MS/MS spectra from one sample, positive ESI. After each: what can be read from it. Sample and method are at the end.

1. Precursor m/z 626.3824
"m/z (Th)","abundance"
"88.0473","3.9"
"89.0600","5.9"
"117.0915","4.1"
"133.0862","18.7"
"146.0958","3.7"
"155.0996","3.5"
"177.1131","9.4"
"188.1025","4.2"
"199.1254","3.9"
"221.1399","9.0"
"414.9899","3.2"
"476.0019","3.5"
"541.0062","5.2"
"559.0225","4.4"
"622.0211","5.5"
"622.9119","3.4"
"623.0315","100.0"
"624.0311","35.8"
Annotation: By mass alone: 133.0862 C6H13O3+, 89.0600 C4H9O2+. Possible markers: 133.0862 (polyethylene glycol unit). Retention time: 4.1 min.

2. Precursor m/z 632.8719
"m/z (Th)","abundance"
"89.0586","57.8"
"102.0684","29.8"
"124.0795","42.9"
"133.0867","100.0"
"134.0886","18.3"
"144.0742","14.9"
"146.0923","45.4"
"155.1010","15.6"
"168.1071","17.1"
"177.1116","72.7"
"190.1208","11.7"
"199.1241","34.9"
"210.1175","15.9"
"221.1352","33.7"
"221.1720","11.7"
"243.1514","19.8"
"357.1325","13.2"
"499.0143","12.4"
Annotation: By mass alone: 133.0867 C6H13O3+, 89.0586 C4H9O2+. Possible markers: 133.0867 (polyethylene glycol unit), 89.0586 (polyethylene glycol unit). Retention time: 4.1 min.

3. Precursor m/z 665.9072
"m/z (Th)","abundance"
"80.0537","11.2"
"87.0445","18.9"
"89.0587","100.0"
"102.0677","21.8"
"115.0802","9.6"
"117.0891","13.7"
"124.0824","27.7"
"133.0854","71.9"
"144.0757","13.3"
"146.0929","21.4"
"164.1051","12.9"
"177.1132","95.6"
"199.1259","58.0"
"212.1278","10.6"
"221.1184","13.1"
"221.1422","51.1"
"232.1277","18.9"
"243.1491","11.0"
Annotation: By mass alone: 144.0757 C5H10N3O2+, 89.0587 C4H9O2+, 87.0445 C4H7O2+. Possible markers: 89.0587 (polyethylene glycol unit). Retention time: 4.1 min.

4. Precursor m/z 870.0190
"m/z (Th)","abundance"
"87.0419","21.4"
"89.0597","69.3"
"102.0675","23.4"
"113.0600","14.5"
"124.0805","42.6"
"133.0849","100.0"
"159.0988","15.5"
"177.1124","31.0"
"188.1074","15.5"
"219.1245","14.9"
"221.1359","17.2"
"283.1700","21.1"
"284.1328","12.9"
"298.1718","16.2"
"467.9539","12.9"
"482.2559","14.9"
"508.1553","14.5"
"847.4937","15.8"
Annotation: By mass alone: 113.0600 C6H9O2+, 89.0597 C4H9O2+. Possible markers: 89.0597 (polyethylene glycol unit). Retention time: 4.3 min.

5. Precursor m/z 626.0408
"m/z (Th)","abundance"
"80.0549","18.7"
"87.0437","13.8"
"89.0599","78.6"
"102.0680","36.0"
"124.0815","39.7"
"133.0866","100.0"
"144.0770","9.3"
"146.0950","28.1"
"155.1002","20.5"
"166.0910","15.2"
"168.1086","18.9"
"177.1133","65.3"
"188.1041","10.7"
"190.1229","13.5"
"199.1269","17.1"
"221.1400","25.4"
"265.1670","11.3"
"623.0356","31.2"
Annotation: By mass alone: 133.0866 C6H13O3+, 89.0599 C4H9O2+, 87.0437 C4H7O2+. Possible markers: 133.0866 (polyethylene glycol unit), 89.0599 (polyethylene glycol unit). Retention time: 4.3 min.

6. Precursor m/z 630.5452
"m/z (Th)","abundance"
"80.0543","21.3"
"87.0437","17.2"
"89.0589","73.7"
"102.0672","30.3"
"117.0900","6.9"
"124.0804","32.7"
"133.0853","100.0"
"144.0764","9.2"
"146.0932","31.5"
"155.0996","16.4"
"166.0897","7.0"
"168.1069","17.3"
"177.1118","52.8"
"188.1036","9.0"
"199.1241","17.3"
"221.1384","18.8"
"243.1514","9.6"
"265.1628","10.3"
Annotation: By mass alone: 89.0589 C4H9O2+, 87.0437 C4H7O2+. Possible markers: 89.0589 (polyethylene glycol unit). Retention time: 4.3 min.

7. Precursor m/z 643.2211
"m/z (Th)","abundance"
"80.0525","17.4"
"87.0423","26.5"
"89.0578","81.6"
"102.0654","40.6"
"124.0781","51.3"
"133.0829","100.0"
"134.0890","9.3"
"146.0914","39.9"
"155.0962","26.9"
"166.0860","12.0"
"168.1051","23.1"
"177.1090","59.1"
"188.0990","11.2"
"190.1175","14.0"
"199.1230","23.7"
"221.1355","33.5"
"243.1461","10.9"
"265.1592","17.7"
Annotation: By mass alone: 146.0914 C5H12N3O2+, 102.0654 C3H8N3O+. Retention time: 4.4 min.

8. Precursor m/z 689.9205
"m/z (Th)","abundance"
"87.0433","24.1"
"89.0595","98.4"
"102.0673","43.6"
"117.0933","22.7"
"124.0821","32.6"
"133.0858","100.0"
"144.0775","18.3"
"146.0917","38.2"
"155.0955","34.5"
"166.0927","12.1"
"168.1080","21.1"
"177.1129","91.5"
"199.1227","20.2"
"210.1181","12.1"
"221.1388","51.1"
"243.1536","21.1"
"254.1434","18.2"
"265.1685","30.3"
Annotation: By mass alone: 146.0917 C5H12N3O2+, 89.0595 C4H9O2+, 87.0433 C4H7O2+. Possible markers: 89.0595 (polyethylene glycol unit). Retention time: 4.4 min.

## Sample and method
Organism: Homo sapiens
Instrument: impact
Sample: material: feces; method: C18 reverse phase, ESI positive, Maxis Impact HD; time: day 2; extract: ethanol-water (9:1); clinical group: healthy
Title: Malawi Legume Study
